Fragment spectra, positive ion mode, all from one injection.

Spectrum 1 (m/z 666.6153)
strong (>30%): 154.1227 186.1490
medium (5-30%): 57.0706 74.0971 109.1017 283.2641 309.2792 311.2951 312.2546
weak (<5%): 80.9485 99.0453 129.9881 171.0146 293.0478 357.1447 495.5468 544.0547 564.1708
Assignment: By mass alone: 154.1227 C9H16NO+, 109.1017 C8H13+, 74.0971 C4H12N+. Ranked ion formulas (unconfirmed): C40H80N3O4+ (score 0.09, explains 69%). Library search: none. Elutes at 719 s.

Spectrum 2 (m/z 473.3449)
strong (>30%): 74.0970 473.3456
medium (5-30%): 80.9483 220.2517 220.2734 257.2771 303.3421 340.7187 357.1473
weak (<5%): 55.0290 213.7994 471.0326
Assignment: By mass alone: 74.0970 C4H12N+, 55.0290 C2H3N2+. Formula: undetermined. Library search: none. Elutes at 754 s.

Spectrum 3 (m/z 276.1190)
strong (>30%): 73.0290 [C3H5O2+] 216.8364 276.1188 [C10H18N3O6+ (precursor)]
medium (5-30%): 72.0450 [C3H6NO+] 90.0555 [C3H8NO2+] 98.0940 147.8887 187.0733 204.0980 [C7H14N3O4+] 216.8108 264.0536 270.0499
Assignment: Likely formula C10H17N3O6 ([M+H]+, ion C10H18N3O6+). This scan alone may not settle the call. Estimated probability 0.78. Elutes at 754 s.

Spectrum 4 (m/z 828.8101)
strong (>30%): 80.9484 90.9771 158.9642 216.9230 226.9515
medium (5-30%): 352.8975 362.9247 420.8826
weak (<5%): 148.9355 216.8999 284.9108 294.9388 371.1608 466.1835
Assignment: Likely salt cluster ion: C11H11O22ClNa13+. Estimated probability 0.81. Elutes at 837 s.

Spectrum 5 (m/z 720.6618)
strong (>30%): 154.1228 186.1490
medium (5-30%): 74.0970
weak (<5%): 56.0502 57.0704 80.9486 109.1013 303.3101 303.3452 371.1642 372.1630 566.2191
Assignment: By mass alone: 154.1228 C9H16NO+, 74.0970 C4H12N+. Ranked ion formulas (unconfirmed): C44H86N3O4+ (score 0.19, explains 75%). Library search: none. Elutes at 761 s.

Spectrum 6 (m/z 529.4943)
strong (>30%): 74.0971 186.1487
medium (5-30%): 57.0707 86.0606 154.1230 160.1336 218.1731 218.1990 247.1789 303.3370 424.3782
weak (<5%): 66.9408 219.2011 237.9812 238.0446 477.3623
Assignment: By mass alone: 160.1336 C8H18NO2+, 154.1230 C9H16NO+, 86.0606 C4H8NO+, 74.0971 C4H12N+. Formula: undetermined. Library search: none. Elutes at 690 s.

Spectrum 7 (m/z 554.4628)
strong (>30%): 89.0602 133.0861
medium (5-30%): 57.0706 [C4H9+] 71.0862 [C5H11+] 73.0654 [C4H9O+] 74.0970 85.1018 [C6H13+] 177.1119
weak (<5%): 69.0705 83.0862 [C6H11+] 87.0446 97.1016 107.0705 111.1172 117.0917 [C6H13O2+]
Assignment: Tentatively CCCCCCCCCCCCCCCOCCOCCOCCOCCOCCOCCOCCO or a related isomer (C29H60O8, [M+NH4]+). Likely class: Organooxygen compounds. Estimated probability 0.64. Elutes at 667 s.
Chance of each structure for C29H60O8 [M+NH4]+: 64% CCCCCCCCCCCCCCCOCCOCCOCCOCCOCCOCCOCCO | 36% none of these

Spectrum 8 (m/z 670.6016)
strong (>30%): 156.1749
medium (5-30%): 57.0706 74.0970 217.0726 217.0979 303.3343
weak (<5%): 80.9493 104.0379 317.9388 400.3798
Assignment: By mass alone: 156.1749 C10H22N+, 74.0970 C4H12N+. Formula: undetermined. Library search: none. Elutes at 791 s.

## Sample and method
Source given for the study: environmental samples
MS platform: Q Exactive HF
Study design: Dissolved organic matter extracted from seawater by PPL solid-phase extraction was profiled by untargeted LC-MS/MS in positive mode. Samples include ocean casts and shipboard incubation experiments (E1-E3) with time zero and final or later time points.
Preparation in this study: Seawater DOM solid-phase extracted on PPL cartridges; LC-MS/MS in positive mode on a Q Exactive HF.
Method: LC-MS/MS positive mode, Q Exactive HF
Material: seawater dissolved organic matter
Setting: incubation experiment E2
Extract: PPL solid-phase extraction
Study: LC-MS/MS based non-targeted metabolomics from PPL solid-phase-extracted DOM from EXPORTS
